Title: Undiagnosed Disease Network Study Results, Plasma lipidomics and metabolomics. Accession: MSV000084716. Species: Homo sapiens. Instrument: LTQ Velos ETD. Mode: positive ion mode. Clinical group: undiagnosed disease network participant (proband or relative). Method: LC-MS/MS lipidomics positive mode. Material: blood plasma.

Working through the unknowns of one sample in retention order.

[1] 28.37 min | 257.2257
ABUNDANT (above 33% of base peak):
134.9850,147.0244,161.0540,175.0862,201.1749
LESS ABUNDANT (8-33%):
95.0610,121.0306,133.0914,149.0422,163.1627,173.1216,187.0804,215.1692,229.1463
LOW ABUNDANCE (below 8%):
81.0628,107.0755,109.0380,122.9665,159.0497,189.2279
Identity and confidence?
Ion formula C19H29+; adduct and structure open. A better scan would help confirm this. Some main peaks are unassigned, so the spectrum may be mixed.

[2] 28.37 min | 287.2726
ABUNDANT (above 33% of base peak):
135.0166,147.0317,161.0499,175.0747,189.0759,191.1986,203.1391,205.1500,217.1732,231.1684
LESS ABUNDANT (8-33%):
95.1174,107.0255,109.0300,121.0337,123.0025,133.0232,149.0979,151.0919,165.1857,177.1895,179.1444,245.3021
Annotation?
Ion formula C21H35+; adduct and structure open. A better scan would help confirm this. Some main peaks are unassigned, so the spectrum may be mixed.

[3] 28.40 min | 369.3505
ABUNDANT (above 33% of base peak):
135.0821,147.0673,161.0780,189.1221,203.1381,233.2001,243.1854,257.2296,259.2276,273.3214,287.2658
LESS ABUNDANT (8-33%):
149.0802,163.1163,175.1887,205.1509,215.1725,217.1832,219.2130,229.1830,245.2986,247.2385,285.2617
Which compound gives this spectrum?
Ion formula probably C27H45+. A better scan would help confirm this. Some main peaks are unassigned, so the spectrum may be mixed.

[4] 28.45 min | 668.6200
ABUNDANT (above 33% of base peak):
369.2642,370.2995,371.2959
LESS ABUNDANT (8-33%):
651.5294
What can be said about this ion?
Ion formula probably C41H82NO5+. A better scan would help confirm this. Some main peaks are unassigned, so the spectrum may be mixed.

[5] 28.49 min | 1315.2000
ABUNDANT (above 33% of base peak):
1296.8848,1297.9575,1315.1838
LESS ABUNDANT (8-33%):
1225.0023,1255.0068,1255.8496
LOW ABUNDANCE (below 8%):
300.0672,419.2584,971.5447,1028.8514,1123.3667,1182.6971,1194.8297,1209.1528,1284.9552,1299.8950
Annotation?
Ion formula probably C90H156NO4+. Another ion of the same compound would help confirm this.

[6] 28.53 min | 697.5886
ABUNDANT (above 33% of base peak):
329.2451 [C20H34NaO2+],697.5894 [precursor]
LESS ABUNDANT (8-33%):
369.3520 [C27H45+]
LOW ABUNDANCE (below 8%):
147.1170 [C11H15+],161.1326 [C12H17+],328.2316
What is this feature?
Ion C47H78NaO2+, likely [M+Na]+ of C47H78O2; structure open. Likely class: Steroids and steroid derivatives.

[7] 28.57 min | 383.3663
ABUNDANT (above 33% of base peak):
383.3671 [precursor]
LESS ABUNDANT (8-33%):
109.1011 [C8H13+],135.1169 [C10H15+],147.1169 [C11H15+],149.1326 [C11H17+],161.1326 [C12H17+],175.1482 [C13H19+]
LOW ABUNDANCE (below 8%):
95.0854 [C7H11+],121.1012 [C9H13+],123.1169 [C9H15+],163.1483 [C12H19+],189.1640 [C14H21+],203.1796 [C15H23+],215.1796 [C16H23+],217.1952 [C16H25+],229.1953 [C17H25+],243.2107 [C18H27+],247.2423 [C18H31+],257.2265 [C19H29+],273.2578 [C20H33+],287.2733 [C21H35+ (C7H12 lost)],301.2892 [C22H37+ (C6H10 lost)]
Which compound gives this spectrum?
Ion formula C28H47+; adduct and structure open. Likely class: Steroids and steroid derivatives.
Chance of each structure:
  Campesterol, CC(C)C(C)CCC(C)C1CCC2C3CC=C4CC(O)CCC4(C)C3CCC12C as [M+H-H2O]+, p=30%
  6alpha-hydroxycampestanol, CC(C)C(C)CCC(C)C1CCC2C3CC(O)C4CC(O)CCC4(C)C3CCC12C as [M+H-2H2O]+, p=4%
  none of these, p=66%

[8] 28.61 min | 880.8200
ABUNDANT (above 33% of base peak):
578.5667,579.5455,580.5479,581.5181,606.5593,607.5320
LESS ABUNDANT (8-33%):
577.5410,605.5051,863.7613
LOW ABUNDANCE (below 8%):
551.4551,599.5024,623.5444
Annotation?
Ion formula probably C55H108NO6+. What was isolated is the M+2 isotope of that ion.

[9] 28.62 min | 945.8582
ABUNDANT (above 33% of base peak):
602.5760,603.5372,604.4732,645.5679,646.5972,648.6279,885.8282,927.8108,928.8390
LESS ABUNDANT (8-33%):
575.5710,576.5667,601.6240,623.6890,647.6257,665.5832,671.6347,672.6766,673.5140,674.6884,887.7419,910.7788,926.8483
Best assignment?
Ion formula C59H113N2O6+; adduct and structure open. Another ion of the same compound would help confirm this.

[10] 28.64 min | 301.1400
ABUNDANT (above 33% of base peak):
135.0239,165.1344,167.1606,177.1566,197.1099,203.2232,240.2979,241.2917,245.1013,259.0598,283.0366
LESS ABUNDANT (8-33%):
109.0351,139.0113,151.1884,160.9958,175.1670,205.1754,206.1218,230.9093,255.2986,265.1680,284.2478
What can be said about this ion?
Ion formula probably C16H22NaO4+. A better scan would help confirm this. Some main peaks are unassigned, so the spectrum may be mixed.

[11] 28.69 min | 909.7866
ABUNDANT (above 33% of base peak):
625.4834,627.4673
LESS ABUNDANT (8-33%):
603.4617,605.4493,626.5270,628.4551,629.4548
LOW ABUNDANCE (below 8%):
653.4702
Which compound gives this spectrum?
Ion formula C57H106NaO6+; adduct and structure open. A better scan would help confirm this.

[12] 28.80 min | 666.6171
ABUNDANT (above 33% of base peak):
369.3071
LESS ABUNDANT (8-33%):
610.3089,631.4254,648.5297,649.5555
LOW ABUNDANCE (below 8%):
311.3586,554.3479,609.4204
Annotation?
Ion formula probably C45H80NO2+. A better scan would help confirm this. Some main peaks are unassigned, so the spectrum may be mixed.

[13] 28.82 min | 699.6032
ABUNDANT (above 33% of base peak):
303.2295 [C18H32NaO2+],699.6046 [precursor]
LESS ABUNDANT (8-33%):
397.3834 [C29H49+]
LOW ABUNDANCE (below 8%):
161.1326 [C12H17+]
Identity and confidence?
[M+Na]+ of C47H80O2; probably SE 29:1/18:2, CCCCCC=CCC=CCCCCCCCC(=O)OC1CCC2(C)C(=CCC3C2CCC2(C)C(C(C)CCC(CC)C(C)C)CCC32)C1 or a near isomer. Likely class: Steroids and steroid derivatives.
Chance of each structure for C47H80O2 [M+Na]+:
  SE 29:1/18:2, CCCCCC=CCC=CCCCCCCCC(=O)OC1CCC2(C)C(=CCC3C2CCC2(C)C(C(C)CCC(CC)C(C)C)CCC32)C1, p=80%
  none of these, p=20%

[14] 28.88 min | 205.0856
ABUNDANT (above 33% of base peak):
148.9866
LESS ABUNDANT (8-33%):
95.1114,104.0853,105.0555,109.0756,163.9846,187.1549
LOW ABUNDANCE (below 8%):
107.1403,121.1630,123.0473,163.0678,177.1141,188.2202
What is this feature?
Ion formula C12H13O3+; adduct and structure open. A better scan would help confirm this. Some main peaks are unassigned, so the spectrum may be mixed.

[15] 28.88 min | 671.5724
ABUNDANT (above 33% of base peak):
303.2295 [C18H32NaO2+],671.5742 [precursor]
LESS ABUNDANT (8-33%):
369.3519 [C27H45+]
LOW ABUNDANCE (below 8%):
147.1169 [C11H15+],161.1325 [C12H17+]
Identity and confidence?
Tentatively the lipid CE 18:2 (C45H76O2, [M+Na]+).

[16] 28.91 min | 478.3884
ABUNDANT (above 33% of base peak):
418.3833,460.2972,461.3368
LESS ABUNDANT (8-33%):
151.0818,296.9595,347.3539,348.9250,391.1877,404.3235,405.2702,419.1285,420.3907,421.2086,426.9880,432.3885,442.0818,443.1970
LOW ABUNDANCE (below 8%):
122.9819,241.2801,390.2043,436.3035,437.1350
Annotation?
Ion formula probably C29H52NO4+. Some main peaks are unassigned, so the spectrum may be mixed.

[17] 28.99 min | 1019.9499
ABUNDANT (above 33% of base peak):
369.3517 [C27H45+],1019.9515 [precursor]
LESS ABUNDANT (8-33%):
95.0853 [C7H11+],135.1170 [C10H15+],147.1169 [C11H15+],149.1325 [C11H17+],161.1326 [C12H17+],689.6235 [C48H81O2+],737.6963 [C54H89+]
LOW ABUNDANCE (below 8%):
109.1009 [C8H13+],121.1012 [C9H13+],123.1170 [C9H15+],133.1016 [C10H13+],163.1479 [C12H19+],175.1482 [C13H19+],189.1642 [C14H21+],243.2103 [C18H27+],247.2427 [C18H31+],259.2429 [C19H31+],287.2726 [C21H35+],697.6675,743.6686 [C52H87O2+]
Which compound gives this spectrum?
Ion C72H123O2+, likely [M+H]+ of C72H122O2; structure open. A better scan would help confirm this.
Chance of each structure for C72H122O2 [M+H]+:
  CC(C)CCCC(C)C1CCC2C3CC=C4CC(CCCCCCCCC=CCCCCCCCC(=O)OC5CCC6(C)C(=CCC7C6CCC6(C)C(C(C)CCCC(C)C)CCC76)C5)CCC4(C)C3CCC12C, p=25%
  none of these, p=75%

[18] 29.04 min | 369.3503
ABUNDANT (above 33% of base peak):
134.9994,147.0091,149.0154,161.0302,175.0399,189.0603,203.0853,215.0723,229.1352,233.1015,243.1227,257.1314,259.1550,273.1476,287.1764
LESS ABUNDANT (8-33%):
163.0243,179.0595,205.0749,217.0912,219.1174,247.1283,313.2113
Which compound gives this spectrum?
Ion formula C27H45+; adduct and structure open. A better scan would help confirm this. Some main peaks are unassigned, so the spectrum may be mixed.

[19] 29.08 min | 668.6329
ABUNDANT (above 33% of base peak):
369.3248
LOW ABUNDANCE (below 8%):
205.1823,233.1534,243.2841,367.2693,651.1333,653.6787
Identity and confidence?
Ion formula C45H82NO2+; adduct and structure open. A better scan would help confirm this. Some main peaks are unassigned, so the spectrum may be mixed.

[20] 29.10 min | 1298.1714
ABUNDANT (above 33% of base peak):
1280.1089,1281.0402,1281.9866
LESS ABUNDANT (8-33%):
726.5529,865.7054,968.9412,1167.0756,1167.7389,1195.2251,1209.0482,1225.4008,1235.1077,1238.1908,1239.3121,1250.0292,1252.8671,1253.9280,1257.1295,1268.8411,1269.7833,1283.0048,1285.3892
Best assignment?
Ion formula probably C90H153O4+. Another ion of the same compound would help confirm this.

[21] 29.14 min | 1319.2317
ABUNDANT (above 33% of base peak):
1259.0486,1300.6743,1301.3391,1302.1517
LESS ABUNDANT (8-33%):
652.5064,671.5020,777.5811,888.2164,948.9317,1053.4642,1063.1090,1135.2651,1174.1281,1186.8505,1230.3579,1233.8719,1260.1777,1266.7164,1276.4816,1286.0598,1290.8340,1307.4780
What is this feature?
Ion formula C90H160NO4+; adduct and structure open. Another ion of the same compound would help confirm this.

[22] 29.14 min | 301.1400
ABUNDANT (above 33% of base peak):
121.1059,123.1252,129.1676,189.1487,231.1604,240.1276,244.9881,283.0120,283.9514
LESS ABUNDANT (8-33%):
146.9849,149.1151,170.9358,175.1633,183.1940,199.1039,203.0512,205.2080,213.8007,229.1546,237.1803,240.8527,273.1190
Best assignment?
Ion formula probably C16H22NaO4+. A better scan would help confirm this.
